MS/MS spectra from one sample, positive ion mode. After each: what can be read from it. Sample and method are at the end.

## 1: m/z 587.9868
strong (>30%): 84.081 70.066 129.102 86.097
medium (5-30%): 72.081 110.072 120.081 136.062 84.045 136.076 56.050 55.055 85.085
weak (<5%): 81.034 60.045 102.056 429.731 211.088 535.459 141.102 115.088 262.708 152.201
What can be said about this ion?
Fragments with one fitting formula: 136.062 C5H6N5+, 120.081 C8H10N+, 110.072 C5H8N3+, 86.097 C5H12N+, 84.081 C5H10N+, 84.045 C4H6NO+, 72.081 C4H10N+, 70.066 C4H8N+, 56.050 C3H6N+, 55.055 C4H7+. Commonly read as 136.062 (protonated adenine), 120.081 (phenylalanine immonium), 110.072 (histidine immonium), though other structures fit. It comes off at 372 s.

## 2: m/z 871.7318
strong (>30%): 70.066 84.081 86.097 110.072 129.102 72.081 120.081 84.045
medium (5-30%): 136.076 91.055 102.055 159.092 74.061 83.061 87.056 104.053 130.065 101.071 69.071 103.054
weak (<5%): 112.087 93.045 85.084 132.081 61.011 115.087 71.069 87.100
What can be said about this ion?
Fragments with one fitting formula: 159.092 C10H11N2+, 130.065 C9H8N+, 120.081 C8H10N+, 110.072 C5H8N3+, 103.054 C8H7+, 102.055 C4H8NO2+, 101.071 C4H9N2O+, 91.055 C7H7+, 87.056 C3H7N2O+, 86.097 C5H12N+, 84.081 C5H10N+, 84.045 C4H6NO+, 83.061 C4H7N2+, 74.061 C3H8NO+, 72.081 C4H10N+, 70.066 C4H8N+, 69.071 C5H9+. Commonly read as 120.081 (phenylalanine immonium), 110.072 (histidine immonium), 86.097 (leucine or isoleucine immonium), though other structures fit. It comes off at 363 s.

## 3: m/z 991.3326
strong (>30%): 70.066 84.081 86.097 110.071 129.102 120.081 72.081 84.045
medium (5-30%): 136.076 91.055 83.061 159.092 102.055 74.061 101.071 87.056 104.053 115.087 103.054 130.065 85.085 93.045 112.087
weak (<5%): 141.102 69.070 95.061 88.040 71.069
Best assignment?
Fragments with one fitting formula: 159.092 C10H11N2+, 130.065 C9H8N+, 120.081 C8H10N+, 115.087 C5H11N2O+, 112.087 C5H10N3+, 110.071 C5H8N3+, 103.054 C8H7+, 102.055 C4H8NO2+, 101.071 C4H9N2O+, 93.045 C5H5N2+, 91.055 C7H7+, 87.056 C3H7N2O+, 86.097 C5H12N+, 84.081 C5H10N+, 84.045 C4H6NO+, 83.061 C4H7N2+, 74.061 C3H8NO+, 72.081 C4H10N+, 70.066 C4H8N+. Commonly read as 120.081 (phenylalanine immonium), 110.071 (histidine immonium), 86.097 (leucine or isoleucine immonium), though other structures fit. It comes off at 360 s.

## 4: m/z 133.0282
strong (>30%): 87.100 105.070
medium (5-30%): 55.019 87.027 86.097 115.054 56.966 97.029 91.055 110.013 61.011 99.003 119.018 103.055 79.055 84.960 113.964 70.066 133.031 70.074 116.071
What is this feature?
Fragments with one fitting formula: 97.029 C5H5O2+, 70.066 C4H8N+, 55.019 C3H3O+. It comes off at 393 s.

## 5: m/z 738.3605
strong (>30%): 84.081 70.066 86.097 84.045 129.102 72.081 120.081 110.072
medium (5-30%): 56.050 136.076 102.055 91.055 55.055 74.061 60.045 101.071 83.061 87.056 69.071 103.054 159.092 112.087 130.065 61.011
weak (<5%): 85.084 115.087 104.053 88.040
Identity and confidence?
Fragments with one fitting formula: 159.092 C10H11N2+, 120.081 C8H10N+, 112.087 C5H10N3+, 110.072 C5H8N3+, 103.054 C8H7+, 102.055 C4H8NO2+, 101.071 C4H9N2O+, 91.055 C7H7+, 87.056 C3H7N2O+, 86.097 C5H12N+, 84.081 C5H10N+, 84.045 C4H6NO+, 83.061 C4H7N2+, 74.061 C3H8NO+, 72.081 C4H10N+, 70.066 C4H8N+, 69.071 C5H9+, 60.045 C2H6NO+, 56.050 C3H6N+, 55.055 C4H7+. Commonly read as 120.081 (phenylalanine immonium), 110.072 (histidine immonium), 86.097 (leucine or isoleucine immonium), though other structures fit. It comes off at 366 s.

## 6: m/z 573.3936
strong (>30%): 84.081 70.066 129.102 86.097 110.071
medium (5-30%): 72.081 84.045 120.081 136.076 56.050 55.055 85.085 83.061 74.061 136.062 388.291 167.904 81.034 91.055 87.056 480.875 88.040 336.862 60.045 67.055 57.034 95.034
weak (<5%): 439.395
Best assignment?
Fragments with one fitting formula: 136.062 C5H6N5+, 120.081 C8H10N+, 110.071 C5H8N3+, 91.055 C7H7+, 88.040 C3H6NO2+, 87.056 C3H7N2O+, 86.097 C5H12N+, 84.081 C5H10N+, 84.045 C4H6NO+, 83.061 C4H7N2+, 81.034 C5H5O+, 74.061 C3H8NO+, 72.081 C4H10N+, 70.066 C4H8N+, 67.055 C5H7+, 60.045 C2H6NO+, 57.034 C3H5O+, 56.050 C3H6N+, 55.055 C4H7+. Commonly read as 120.081 (phenylalanine immonium), 110.071 (histidine immonium), 86.097 (leucine or isoleucine immonium), though other structures fit. It comes off at 363 s.

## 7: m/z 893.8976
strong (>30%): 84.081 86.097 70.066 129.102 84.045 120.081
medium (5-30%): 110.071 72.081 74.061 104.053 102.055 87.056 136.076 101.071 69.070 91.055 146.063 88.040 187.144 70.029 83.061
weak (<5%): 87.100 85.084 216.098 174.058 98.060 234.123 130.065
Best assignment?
Fragments with one fitting formula: 120.081 C8H10N+, 110.071 C5H8N3+, 102.055 C4H8NO2+, 101.071 C4H9N2O+, 91.055 C7H7+, 88.040 C3H6NO2+, 87.056 C3H7N2O+, 86.097 C5H12N+, 84.081 C5H10N+, 84.045 C4H6NO+, 83.061 C4H7N2+, 74.061 C3H8NO+, 72.081 C4H10N+, 70.066 C4H8N+, 70.029 C3H4NO+, 69.070 C5H9+. Commonly read as 120.081 (phenylalanine immonium), 110.071 (histidine immonium), 86.097 (leucine or isoleucine immonium), though other structures fit. It comes off at 366 s.

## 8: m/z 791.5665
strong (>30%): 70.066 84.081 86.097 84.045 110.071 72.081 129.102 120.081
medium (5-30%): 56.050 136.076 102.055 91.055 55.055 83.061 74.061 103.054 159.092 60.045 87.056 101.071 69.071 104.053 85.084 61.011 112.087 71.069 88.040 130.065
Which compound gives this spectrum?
Fragments with one fitting formula: 159.092 C10H11N2+, 130.065 C9H8N+, 120.081 C8H10N+, 112.087 C5H10N3+, 110.071 C5H8N3+, 103.054 C8H7+, 102.055 C4H8NO2+, 101.071 C4H9N2O+, 91.055 C7H7+, 88.040 C3H6NO2+, 87.056 C3H7N2O+, 86.097 C5H12N+, 84.081 C5H10N+, 84.045 C4H6NO+, 83.061 C4H7N2+, 74.061 C3H8NO+, 72.081 C4H10N+, 70.066 C4H8N+, 69.071 C5H9+, 60.045 C2H6NO+, 56.050 C3H6N+, 55.055 C4H7+. Commonly read as 120.081 (phenylalanine immonium), 110.071 (histidine immonium), 86.097 (leucine or isoleucine immonium), though other structures fit. It comes off at 362 s.

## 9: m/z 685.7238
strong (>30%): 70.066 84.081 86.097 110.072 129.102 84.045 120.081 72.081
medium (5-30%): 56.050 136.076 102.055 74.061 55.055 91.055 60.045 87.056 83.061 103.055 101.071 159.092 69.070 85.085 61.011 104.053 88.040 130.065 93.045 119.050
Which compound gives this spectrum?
Fragments with one fitting formula: 159.092 C10H11N2+, 130.065 C9H8N+, 120.081 C8H10N+, 110.072 C5H8N3+, 103.055 C8H7+, 102.055 C4H8NO2+, 101.071 C4H9N2O+, 93.045 C5H5N2+, 91.055 C7H7+, 88.040 C3H6NO2+, 87.056 C3H7N2O+, 86.097 C5H12N+, 84.081 C5H10N+, 84.045 C4H6NO+, 83.061 C4H7N2+, 74.061 C3H8NO+, 72.081 C4H10N+, 70.066 C4H8N+, 69.070 C5H9+, 60.045 C2H6NO+, 56.050 C3H6N+, 55.055 C4H7+. Commonly read as 120.081 (phenylalanine immonium), 110.072 (histidine immonium), 86.097 (leucine or isoleucine immonium), though other structures fit. It comes off at 359 s.

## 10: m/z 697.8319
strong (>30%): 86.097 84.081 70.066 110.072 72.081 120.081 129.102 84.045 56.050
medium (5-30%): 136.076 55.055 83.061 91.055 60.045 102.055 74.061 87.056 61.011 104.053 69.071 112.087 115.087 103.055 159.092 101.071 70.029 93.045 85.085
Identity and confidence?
Fragments with one fitting formula: 159.092 C10H11N2+, 120.081 C8H10N+, 115.087 C5H11N2O+, 112.087 C5H10N3+, 110.072 C5H8N3+, 103.055 C8H7+, 102.055 C4H8NO2+, 101.071 C4H9N2O+, 93.045 C5H5N2+, 91.055 C7H7+, 87.056 C3H7N2O+, 86.097 C5H12N+, 84.081 C5H10N+, 84.045 C4H6NO+, 83.061 C4H7N2+, 74.061 C3H8NO+, 72.081 C4H10N+, 70.066 C4H8N+, 70.029 C3H4NO+, 69.071 C5H9+, 60.045 C2H6NO+, 56.050 C3H6N+, 55.055 C4H7+. Commonly read as 120.081 (phenylalanine immonium), 110.072 (histidine immonium), 86.097 (leucine or isoleucine immonium), though other structures fit. It comes off at 360 s.

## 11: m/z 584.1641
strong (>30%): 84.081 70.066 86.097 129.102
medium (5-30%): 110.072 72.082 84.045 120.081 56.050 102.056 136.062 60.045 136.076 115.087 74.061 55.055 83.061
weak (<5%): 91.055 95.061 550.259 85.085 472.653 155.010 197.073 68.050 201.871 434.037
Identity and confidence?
Fragments with one fitting formula: 136.076 C8H10NO+, 136.062 C5H6N5+, 120.081 C8H10N+, 115.087 C5H11N2O+, 102.056 C4H8NO2+, 86.097 C5H12N+, 84.081 C5H10N+, 84.045 C4H6NO+, 83.061 C4H7N2+, 74.061 C3H8NO+, 72.082 C4H10N+, 70.066 C4H8N+, 60.045 C2H6NO+, 56.050 C3H6N+, 55.055 C4H7+. Commonly read as 120.081 (phenylalanine immonium), 86.097 (leucine or isoleucine immonium), 84.081 (lysine or pipecolate immonium), though other structures fit. It comes off at 366 s.

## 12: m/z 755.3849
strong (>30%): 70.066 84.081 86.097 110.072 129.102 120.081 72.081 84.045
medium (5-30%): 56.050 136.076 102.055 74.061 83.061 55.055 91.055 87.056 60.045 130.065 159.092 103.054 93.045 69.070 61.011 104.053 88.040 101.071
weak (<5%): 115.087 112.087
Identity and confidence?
Fragments with one fitting formula: 159.092 C10H11N2+, 130.065 C9H8N+, 120.081 C8H10N+, 110.072 C5H8N3+, 103.054 C8H7+, 102.055 C4H8NO2+, 101.071 C4H9N2O+, 93.045 C5H5N2+, 91.055 C7H7+, 88.040 C3H6NO2+, 87.056 C3H7N2O+, 86.097 C5H12N+, 84.081 C5H10N+, 84.045 C4H6NO+, 83.061 C4H7N2+, 74.061 C3H8NO+, 72.081 C4H10N+, 70.066 C4H8N+, 69.070 C5H9+, 60.045 C2H6NO+, 56.050 C3H6N+, 55.055 C4H7+. Commonly read as 120.081 (phenylalanine immonium), 110.072 (histidine immonium), 86.097 (leucine or isoleucine immonium), though other structures fit. It comes off at 364 s.

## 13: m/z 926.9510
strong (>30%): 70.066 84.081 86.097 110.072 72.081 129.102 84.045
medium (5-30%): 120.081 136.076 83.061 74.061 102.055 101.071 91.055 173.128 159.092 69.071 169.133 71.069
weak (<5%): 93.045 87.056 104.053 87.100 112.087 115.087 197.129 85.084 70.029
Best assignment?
Fragments with one fitting formula: 159.092 C10H11N2+, 120.081 C8H10N+, 110.072 C5H8N3+, 102.055 C4H8NO2+, 101.071 C4H9N2O+, 91.055 C7H7+, 86.097 C5H12N+, 84.081 C5H10N+, 84.045 C4H6NO+, 83.061 C4H7N2+, 74.061 C3H8NO+, 72.081 C4H10N+, 70.066 C4H8N+, 69.071 C5H9+. Commonly read as 120.081 (phenylalanine immonium), 110.072 (histidine immonium), 86.097 (leucine or isoleucine immonium), though other structures fit. It comes off at 364 s.

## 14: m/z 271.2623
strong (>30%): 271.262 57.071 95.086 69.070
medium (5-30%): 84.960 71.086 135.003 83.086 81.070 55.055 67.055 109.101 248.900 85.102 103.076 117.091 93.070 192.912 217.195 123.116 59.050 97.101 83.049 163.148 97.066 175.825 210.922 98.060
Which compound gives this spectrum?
Fragments with one fitting formula: 103.076 C5H11O2+, 97.101 C7H13+, 85.102 C6H13+, 83.086 C6H11+, 71.086 C5H11+, 69.070 C5H9+, 67.055 C5H7+, 59.050 C3H7O+, 57.071 C4H9+, 55.055 C4H7+. It comes off at 428 s.

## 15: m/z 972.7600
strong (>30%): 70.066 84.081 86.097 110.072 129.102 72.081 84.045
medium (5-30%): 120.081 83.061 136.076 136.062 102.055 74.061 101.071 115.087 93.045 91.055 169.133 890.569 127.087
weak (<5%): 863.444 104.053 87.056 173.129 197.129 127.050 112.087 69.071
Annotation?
Fragments with one fitting formula: 120.081 C8H10N+, 115.087 C5H11N2O+, 110.072 C5H8N3+, 102.055 C4H8NO2+, 101.071 C4H9N2O+, 93.045 C5H5N2+, 91.055 C7H7+, 86.097 C5H12N+, 84.081 C5H10N+, 84.045 C4H6NO+, 83.061 C4H7N2+, 74.061 C3H8NO+, 72.081 C4H10N+, 70.066 C4H8N+. Commonly read as 120.081 (phenylalanine immonium), 110.072 (histidine immonium), 86.097 (leucine or isoleucine immonium), though other structures fit. It comes off at 371 s.

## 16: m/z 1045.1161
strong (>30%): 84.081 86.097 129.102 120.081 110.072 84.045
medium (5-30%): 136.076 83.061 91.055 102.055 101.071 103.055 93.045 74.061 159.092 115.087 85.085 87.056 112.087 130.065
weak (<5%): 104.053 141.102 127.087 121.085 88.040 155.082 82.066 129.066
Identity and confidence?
Fragments with one fitting formula: 159.092 C10H11N2+, 130.065 C9H8N+, 120.081 C8H10N+, 115.087 C5H11N2O+, 112.087 C5H10N3+, 110.072 C5H8N3+, 103.055 C8H7+, 102.055 C4H8NO2+, 101.071 C4H9N2O+, 93.045 C5H5N2+, 91.055 C7H7+, 87.056 C3H7N2O+, 86.097 C5H12N+, 84.081 C5H10N+, 84.045 C4H6NO+, 83.061 C4H7N2+, 74.061 C3H8NO+. Commonly read as 120.081 (phenylalanine immonium), 110.072 (histidine immonium), 86.097 (leucine or isoleucine immonium), though other structures fit. It comes off at 362 s.

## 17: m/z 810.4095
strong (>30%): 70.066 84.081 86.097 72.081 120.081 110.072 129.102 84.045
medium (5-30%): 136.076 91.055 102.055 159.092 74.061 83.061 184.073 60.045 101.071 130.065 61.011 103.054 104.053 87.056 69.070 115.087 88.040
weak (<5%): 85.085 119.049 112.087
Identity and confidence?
Fragments with one fitting formula: 159.092 C10H11N2+, 130.065 C9H8N+, 120.081 C8H10N+, 115.087 C5H11N2O+, 110.072 C5H8N3+, 103.054 C8H7+, 102.055 C4H8NO2+, 101.071 C4H9N2O+, 91.055 C7H7+, 88.040 C3H6NO2+, 87.056 C3H7N2O+, 86.097 C5H12N+, 84.081 C5H10N+, 84.045 C4H6NO+, 83.061 C4H7N2+, 74.061 C3H8NO+, 72.081 C4H10N+, 70.066 C4H8N+, 69.070 C5H9+, 60.045 C2H6NO+. Commonly read as 120.081 (phenylalanine immonium), 110.072 (histidine immonium), 84.081 (lysine or pipecolate immonium), though other structures fit. It comes off at 366 s.

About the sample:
Sample origin: Golden Syrian hamster
Instrument: Q Exactive Plus
Preparation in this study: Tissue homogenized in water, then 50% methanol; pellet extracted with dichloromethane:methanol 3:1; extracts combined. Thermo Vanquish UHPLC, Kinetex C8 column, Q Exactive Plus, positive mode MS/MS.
Sample metadata: health: uninfected; method: C8 column, positive mode, Q Exactive Plus; treatment: no antibiotics; material: liver
Title: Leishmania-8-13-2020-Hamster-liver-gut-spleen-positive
